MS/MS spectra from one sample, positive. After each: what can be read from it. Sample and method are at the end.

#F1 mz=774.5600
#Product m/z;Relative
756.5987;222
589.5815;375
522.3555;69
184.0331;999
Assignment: Ion formula probably C42H81NO9P+. This scan alone may not settle the call. Eluted at 29.5 min.

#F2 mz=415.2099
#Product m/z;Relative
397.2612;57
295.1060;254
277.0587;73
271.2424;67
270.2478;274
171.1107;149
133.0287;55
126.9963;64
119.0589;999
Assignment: Ion formula probably C24H31O6+. This scan alone may not settle the call. Some main peaks are unassigned, so the spectrum may be mixed. Eluted at 29.6 min.

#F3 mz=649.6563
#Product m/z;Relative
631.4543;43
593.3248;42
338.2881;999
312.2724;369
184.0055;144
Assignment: Ion formula probably C42H85N2O2+. This scan alone may not settle the call. Some main peaks are unassigned, so the spectrum may be mixed. Eluted at 29.5 min.

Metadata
Organism or sample type: Homo sapiens
Acquired on: LTQ Orbitrap Velos
Preparation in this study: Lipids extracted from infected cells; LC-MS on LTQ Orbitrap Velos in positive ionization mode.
Treatment: icSARS-CoV infection
Material: cells
Dose: MOI 5
Strain: 2B4
Method: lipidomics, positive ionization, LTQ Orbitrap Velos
Time: 36 h post-infection
Study: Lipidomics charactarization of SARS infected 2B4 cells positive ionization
